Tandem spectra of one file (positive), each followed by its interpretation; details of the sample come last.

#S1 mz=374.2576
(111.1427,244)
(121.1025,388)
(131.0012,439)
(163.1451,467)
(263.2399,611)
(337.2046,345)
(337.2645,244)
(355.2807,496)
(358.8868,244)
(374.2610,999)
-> No confident match or formula. It comes off at 544 s.

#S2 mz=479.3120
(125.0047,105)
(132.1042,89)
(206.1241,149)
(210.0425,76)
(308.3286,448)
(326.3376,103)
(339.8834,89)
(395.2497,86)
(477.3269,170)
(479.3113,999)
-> Tentative composition C26H43N2O6+. A better scan would help confirm this. It comes off at 544 s.

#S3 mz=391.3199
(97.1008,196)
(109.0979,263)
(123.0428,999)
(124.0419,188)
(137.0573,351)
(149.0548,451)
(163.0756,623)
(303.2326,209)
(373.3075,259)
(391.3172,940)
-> Tentative composition C25H43O3+. It comes off at 545 s.

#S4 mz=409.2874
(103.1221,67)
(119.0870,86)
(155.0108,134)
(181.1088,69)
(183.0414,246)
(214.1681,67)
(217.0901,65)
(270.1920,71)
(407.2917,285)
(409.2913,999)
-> Small ions: 103.1221 C5H15N2+. It comes off at 546 s.

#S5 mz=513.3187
(95.0835,66)
(142.0258,521) "C6H6O4+•"
(161.1332,67)
(184.1678,59)
(341.3052,999) "C21H41O3+"
(342.3075,106)
(369.3510,229)
(370.3544,96)
(477.2955,128) "C24H46O7P+ (2 H2O lost)"
(495.3022,114)
-> Tentatively the lipid LPG 18:0 (C24H49O9P, [M+H]+). A better scan would help confirm this. It comes off at 547 s.

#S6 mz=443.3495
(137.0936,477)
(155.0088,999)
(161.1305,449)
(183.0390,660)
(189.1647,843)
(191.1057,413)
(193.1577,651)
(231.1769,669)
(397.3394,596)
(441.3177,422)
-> Ion formula C29H47O3+; adduct and structure open. A better scan would help confirm this. It comes off at 548 s.

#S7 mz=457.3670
(121.1021,132)
(133.1012,151) "C10H13+"
(147.1164,146) "C11H15+"
(189.1627,162) "C14H21+"
(191.1782,874) "C14H23+"
(192.1832,174)
(203.1792,627) "C15H23+"
(204.1819,128)
(249.1830,465) "C16H25O2+"
(439.3557,999) "C30H47O2+ (H2O lost)"
-> Tentatively Oleanolic acid, CC1(C)CCC2(C(=O)O)CCC3(C)C(=CCC4C5(C)CCC(O)C(C)(C)C5CCC43C)C2C1 or a related isomer (C30H48O3, [M+H]+). It comes off at 550 s.
Chance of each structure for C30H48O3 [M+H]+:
Oleanolic acid, CC1(C)CCC2(C(=O)O)CCC3(C)C(=CCC4C5(C)CCC(O)C(C)(C)C5CCC43C)C2C1: 20%
Ursolic acid, CC1CCC2(C(=O)O)CCC3(C)C(=CCC4C5(C)CCC(O)C(C)(C)C5CCC43C)C2C1C: 12%
Katonic acid, CC1(C(=O)O)CCC2(C)CCC3(C)C(=CCC4C5(C)CCC(O)C(C)(C)C5CCC43C)C2C1: 7%
Ursolic acid (Malol), CC1CC(C(=O)O)C2CCC3(C)C(=CCC4C5(C)CCC(O)C(C)(C)C5CCC43C)C2C1C: 5%
Oleanolic Acid (Caryophyllin), CC1(C)CC(C(=O)O)C2CCC3(C)C(=CCC4C5(C)CCC(O)C(C)(C)C5CCC43C)C2C1: 5%
not listed: 51%

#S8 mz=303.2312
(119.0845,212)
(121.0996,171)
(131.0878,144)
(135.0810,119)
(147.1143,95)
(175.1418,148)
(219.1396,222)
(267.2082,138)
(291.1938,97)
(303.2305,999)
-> Ion formula C20H31O2+; adduct and structure open. It comes off at 551 s.

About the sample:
Source: Mus musculus
MS platform: maXis
Health: autism spectrum disorder model
Project: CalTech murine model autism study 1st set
